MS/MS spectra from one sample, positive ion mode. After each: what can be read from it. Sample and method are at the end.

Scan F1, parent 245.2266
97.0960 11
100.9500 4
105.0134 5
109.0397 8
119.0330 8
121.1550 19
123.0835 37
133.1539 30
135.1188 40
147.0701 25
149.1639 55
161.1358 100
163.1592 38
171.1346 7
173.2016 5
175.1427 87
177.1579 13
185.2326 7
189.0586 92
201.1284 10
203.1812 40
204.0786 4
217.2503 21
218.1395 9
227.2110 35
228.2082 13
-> The ion is C18H29+. This scan alone may not settle the call. Some main peaks are unassigned, so the spectrum may be mixed. RT = 14.6 min

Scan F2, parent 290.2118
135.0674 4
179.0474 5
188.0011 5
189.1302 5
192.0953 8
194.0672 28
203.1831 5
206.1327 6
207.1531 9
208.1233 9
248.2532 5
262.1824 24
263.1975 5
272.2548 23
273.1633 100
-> Tentative composition C18H28NO2+. This scan alone may not settle the call. Some main peaks are unassigned, so the spectrum may be mixed. RT = 14.6 min

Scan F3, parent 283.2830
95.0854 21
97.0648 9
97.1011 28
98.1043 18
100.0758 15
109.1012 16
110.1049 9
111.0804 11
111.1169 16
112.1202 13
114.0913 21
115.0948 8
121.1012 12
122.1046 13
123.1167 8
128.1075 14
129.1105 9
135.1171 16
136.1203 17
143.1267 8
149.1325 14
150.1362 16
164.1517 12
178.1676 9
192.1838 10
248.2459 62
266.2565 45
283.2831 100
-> Tentative composition C18H36NO+. What was isolated is the M+1 isotope of that ion. RT = 14.3 min

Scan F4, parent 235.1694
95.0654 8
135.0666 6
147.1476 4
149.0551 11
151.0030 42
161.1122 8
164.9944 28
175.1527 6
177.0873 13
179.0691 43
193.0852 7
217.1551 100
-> Tentative composition C15H23O2+. Some main peaks are unassigned, so the spectrum may be mixed. RT = 14.7 min

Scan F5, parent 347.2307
174.0885 2 C9H13NNaO+
188.1044 1 C10H15NNaO+
206.1154 27 C10H17NNaO2+
220.1312 29 C11H19NNaO2+
221.1264 12 C10H18N2NaO2+
234.1467 35 C12H21NNaO2+
235.1417 4 C11H20N2NaO2+
248.1624 18 C13H23NNaO2+
262.1777 4 C14H25NNaO2+
273.1575 3 C14H22N2NaO2+
300.2303 7
329.2201 2 C18H30N2NaO2+
347.2304 100 precursor
-> Tentative composition C18H32N2NaO3+. Estimated probability 0.56. RT = 14.8 min

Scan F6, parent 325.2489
91.0541 10 C7H7+
95.0854 23 C7H11+
100.0757 10 C5H10NO+
105.0334 9 C7H5O+
107.0854 11 C8H11+
109.1013 16 C8H13+
114.0916 19 C6H12NO+
117.0701 20 C9H9+
121.0650 12 C8H9O+
121.1016 9 C9H13+
123.1169 25 C9H15+
128.1069 15 C7H14NO+
135.1166 13 C10H15+
137.1328 7 C10H17+
149.1331 20 C11H17+
163.1484 14 C12H19+
196.1334 28 C11H18NO2+
205.1017 84
210.1492 8 C12H20NO2+
261.2585 8
262.2176 24 C17H28NO+
268.1205 13
269.1288 28
277.2166 12
289.2533 21
290.2119 23 C18H28NO2+
307.1491 11
307.2638 100
-> Tentative composition C18H33N2O3+. This scan alone may not settle the call. Estimated probability 0.80. RT = 14.3 min

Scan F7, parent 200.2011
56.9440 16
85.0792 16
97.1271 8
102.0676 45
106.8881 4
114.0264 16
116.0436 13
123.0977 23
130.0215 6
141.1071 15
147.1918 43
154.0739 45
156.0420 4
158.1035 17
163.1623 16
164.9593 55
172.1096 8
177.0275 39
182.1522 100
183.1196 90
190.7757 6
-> Tentative composition C12H26NO+. Some main peaks are unassigned, so the spectrum may be mixed. RT = 14.7 min

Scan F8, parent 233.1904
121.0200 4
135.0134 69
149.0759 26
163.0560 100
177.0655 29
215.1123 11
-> The ion is C16H25O+. This scan alone may not settle the call. Some main peaks are unassigned, so the spectrum may be mixed. RT = 14.2 min

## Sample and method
Organism or sample type: Homo sapiens
Mass spectrometer: LTQ Orbitrap Velos
Study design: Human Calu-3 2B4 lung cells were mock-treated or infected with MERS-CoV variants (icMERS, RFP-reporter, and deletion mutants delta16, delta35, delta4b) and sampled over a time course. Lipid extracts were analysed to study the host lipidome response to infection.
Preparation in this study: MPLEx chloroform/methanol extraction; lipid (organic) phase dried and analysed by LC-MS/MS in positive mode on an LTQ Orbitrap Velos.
Treatment: icMERS-CoV infection
Material: Calu-3 2B4 cells
Method: lipidomics, positive mode
Time: 3 hours
Data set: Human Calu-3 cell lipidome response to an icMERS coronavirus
